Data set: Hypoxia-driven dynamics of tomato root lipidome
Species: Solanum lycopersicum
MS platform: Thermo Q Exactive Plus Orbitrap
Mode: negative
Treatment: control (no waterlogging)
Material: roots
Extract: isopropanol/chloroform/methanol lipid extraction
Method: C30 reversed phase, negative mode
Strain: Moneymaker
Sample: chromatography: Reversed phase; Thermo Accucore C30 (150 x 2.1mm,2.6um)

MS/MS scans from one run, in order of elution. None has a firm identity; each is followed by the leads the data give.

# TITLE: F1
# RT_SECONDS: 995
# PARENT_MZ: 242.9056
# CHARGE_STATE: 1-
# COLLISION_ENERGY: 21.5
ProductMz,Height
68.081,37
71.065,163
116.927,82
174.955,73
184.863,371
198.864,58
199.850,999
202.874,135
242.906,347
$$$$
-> Reads as inorganic or metal-containing ion.

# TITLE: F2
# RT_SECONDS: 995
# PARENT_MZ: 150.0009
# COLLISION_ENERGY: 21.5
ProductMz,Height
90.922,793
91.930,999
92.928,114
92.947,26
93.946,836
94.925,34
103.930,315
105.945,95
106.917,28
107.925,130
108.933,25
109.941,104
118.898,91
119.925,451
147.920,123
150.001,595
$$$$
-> Reads as inorganic or metal-containing ion. The spectrum may be mixed.

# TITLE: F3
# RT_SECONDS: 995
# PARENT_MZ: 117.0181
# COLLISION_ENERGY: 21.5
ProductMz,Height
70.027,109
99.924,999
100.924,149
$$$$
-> Reads as inorganic or metal-containing ion. The spectrum may be mixed.

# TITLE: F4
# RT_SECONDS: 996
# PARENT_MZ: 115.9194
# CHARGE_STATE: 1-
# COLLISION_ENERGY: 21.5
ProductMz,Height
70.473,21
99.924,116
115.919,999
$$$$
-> Reads as inorganic or metal-containing ion. A better scan would help confirm this.

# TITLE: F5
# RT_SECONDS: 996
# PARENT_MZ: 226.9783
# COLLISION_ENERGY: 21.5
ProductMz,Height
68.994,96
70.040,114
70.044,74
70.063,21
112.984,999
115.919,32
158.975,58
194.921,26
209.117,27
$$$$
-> Reads as inorganic or metal-containing ion.

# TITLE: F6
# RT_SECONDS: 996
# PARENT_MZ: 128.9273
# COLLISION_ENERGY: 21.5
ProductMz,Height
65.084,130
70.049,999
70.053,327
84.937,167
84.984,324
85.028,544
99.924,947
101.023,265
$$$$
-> Reads as inorganic or metal-containing ion. A better scan would help confirm this. The spectrum may be mixed.

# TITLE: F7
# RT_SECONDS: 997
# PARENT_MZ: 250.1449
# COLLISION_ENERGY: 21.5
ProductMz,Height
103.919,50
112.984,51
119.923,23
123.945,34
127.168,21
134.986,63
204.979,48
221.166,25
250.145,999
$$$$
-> Reads as inorganic or metal-containing ion.

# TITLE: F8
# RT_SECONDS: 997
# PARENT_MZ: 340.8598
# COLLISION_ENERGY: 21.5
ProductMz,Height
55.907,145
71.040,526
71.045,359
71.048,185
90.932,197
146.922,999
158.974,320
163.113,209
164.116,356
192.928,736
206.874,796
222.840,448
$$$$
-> Reads as inorganic or metal-containing ion. A better scan would help confirm this. The spectrum may be mixed.

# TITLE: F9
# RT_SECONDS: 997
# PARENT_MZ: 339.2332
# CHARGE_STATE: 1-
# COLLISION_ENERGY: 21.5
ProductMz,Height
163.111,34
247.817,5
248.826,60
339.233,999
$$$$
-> Composition C23H31O2-; not identified further.

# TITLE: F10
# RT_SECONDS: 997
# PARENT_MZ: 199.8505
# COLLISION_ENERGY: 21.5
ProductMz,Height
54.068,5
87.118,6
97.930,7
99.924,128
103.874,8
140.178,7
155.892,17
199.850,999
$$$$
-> Reads as inorganic or metal-containing ion.

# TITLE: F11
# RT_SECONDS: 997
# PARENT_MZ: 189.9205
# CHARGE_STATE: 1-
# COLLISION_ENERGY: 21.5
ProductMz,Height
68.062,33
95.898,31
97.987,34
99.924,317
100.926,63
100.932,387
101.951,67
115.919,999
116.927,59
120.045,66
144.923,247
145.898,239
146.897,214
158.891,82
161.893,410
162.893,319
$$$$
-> Reads as inorganic or metal-containing ion.

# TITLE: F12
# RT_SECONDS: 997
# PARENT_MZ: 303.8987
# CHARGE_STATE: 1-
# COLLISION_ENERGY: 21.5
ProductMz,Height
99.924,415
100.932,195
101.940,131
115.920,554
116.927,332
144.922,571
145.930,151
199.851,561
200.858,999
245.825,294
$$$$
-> Reads as inorganic or metal-containing ion.

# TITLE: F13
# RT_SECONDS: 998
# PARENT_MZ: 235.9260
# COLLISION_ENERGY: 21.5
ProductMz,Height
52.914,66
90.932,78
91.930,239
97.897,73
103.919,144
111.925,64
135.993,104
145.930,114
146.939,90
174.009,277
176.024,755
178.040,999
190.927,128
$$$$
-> Reads as inorganic or metal-containing ion. A better scan would help confirm this.

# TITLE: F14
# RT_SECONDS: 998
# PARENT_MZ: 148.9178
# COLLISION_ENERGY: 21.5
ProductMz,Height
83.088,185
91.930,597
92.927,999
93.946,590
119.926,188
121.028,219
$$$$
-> Reads as inorganic or metal-containing ion.

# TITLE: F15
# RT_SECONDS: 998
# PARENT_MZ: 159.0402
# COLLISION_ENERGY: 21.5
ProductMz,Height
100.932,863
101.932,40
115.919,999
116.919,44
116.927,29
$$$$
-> Reads as inorganic or metal-containing ion. The spectrum may be mixed.

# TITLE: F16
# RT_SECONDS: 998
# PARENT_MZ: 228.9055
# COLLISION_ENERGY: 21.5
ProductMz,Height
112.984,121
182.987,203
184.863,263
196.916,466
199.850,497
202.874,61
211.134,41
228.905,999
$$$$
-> Reads as inorganic or metal-containing ion. The spectrum may be mixed.

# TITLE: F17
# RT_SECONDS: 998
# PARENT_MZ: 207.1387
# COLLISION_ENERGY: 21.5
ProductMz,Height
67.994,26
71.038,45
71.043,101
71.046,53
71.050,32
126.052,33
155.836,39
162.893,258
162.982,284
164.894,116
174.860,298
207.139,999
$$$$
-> Reads as inorganic or metal-containing ion. The spectrum may be mixed.

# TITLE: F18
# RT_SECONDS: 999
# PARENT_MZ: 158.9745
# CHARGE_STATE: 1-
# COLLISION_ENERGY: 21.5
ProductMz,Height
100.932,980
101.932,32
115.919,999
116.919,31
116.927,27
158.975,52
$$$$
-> Reads as inorganic or metal-containing ion.

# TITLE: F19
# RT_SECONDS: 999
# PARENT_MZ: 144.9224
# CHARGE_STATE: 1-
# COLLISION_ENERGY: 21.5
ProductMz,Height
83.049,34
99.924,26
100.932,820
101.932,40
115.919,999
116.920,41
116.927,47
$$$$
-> Reads as inorganic or metal-containing ion.

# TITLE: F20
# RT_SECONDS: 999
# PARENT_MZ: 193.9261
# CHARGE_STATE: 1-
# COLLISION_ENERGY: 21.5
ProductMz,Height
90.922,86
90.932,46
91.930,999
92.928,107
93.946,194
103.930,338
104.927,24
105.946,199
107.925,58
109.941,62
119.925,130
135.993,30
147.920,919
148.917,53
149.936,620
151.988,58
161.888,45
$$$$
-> Reads as inorganic or metal-containing ion.

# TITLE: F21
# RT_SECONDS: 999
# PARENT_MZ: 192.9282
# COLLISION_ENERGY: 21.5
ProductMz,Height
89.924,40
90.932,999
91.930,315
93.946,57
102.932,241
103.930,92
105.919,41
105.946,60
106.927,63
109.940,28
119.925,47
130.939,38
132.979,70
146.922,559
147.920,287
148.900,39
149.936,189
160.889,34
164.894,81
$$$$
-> Reads as inorganic or metal-containing ion.

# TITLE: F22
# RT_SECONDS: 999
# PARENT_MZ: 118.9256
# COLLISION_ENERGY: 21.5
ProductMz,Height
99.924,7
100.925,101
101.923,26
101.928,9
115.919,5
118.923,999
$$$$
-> Reads as inorganic or metal-containing ion.
